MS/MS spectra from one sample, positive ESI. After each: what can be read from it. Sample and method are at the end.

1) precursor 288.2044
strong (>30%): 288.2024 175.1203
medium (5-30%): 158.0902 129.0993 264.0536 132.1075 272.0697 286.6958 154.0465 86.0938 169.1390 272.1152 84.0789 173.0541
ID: [M+H]+ of C12H25N5O3; a weak lead is isoleucylarginine, CCC(C)C(N)C(=O)NC(CCCN=C(N)N)C(=O)O or something close to it. It comes off at 35 s.

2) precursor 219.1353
strong (>30%): 219.1362
medium (5-30%): 118.0861 86.0955 201.1233 173.1286 175.0862
weak (<5%): 155.1214 132.0992 163.0258 147.1129 158.0560 204.0613 130.0623 150.0722
ID: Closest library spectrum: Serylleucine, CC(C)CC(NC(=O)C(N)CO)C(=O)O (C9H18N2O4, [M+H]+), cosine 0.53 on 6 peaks; too weak to name it. Formula candidates: C9H19N2O4+ (score 0.81, explains 51%). If right, neutral C9H18N2O4, [M+H]+. If C9H19N2O4+: peaks explained: 201.1233 C9H17N2O3+, 173.1286 C8H17N2O2+, 147.1129 C6H15N2O2+, 118.0861 C5H12NO2+, 86.0955 C5H12N+. Precursor loses H2O to 201.1233, CH2O2 to 173.1286. It comes off at 35 s.

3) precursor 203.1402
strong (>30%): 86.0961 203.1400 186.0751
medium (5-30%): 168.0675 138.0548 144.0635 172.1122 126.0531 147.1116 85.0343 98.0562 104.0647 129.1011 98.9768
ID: The ion is C9H19N2O3+. It comes off at 36 s.

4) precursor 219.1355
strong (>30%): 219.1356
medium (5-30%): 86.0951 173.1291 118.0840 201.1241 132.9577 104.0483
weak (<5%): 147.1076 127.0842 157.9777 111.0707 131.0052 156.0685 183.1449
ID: Best ion formula, uncertain: C9H19N2O4+. It comes off at 36 s.

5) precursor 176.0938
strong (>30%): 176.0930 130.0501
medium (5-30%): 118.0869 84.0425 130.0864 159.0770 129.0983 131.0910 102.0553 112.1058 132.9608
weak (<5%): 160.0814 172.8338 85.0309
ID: [M+H]+ of C7H13NO4; best candidate, uncertain: Poly(gamma-ethyl L-glutamate), CCOC(=O)CCC(N)C(=O)O. Likely class: Carboxylic acids and derivatives. A better scan would help confirm this. Confidence 0.60. It comes off at 36 s.
Chance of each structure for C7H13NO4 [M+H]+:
Poly(gamma-ethyl L-glutamate), CCOC(=O)CCC(N)C(=O)O: 0.60
not listed: 0.40
Peaks:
102.0553 C4H8NO2+ (loss of C3H6O2)
118.0869 C5H12NO2+ (loss of C2H2O2)
130.0501 C5H8NO3+ (loss of C2H6O)
130.0864 C6H12NO2+ (loss of CH2O2)
176.0930 C7H14NO4+ precursor

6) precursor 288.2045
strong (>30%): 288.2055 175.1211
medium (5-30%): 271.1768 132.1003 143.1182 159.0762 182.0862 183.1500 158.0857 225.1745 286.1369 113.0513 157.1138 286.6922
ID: Precursor loses NH3 to 271.1768. It comes off at 37 s.

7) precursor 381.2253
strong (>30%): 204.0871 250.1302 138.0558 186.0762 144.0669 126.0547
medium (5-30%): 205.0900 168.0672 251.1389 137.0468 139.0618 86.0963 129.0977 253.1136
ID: Fragments with one fitting formula: 138.0558 C7H8NO2+, 86.0963 C5H12N+. It comes off at 37 s.

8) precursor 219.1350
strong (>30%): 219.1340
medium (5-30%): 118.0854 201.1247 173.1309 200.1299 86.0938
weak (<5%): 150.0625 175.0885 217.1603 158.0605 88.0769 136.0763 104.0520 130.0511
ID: Likely formula C9H18N2O4 ([M+H]+, ion C9H19N2O4+). It comes off at 37 s.

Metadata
Organism: Mus musculus
MS platform: maXis
Preparation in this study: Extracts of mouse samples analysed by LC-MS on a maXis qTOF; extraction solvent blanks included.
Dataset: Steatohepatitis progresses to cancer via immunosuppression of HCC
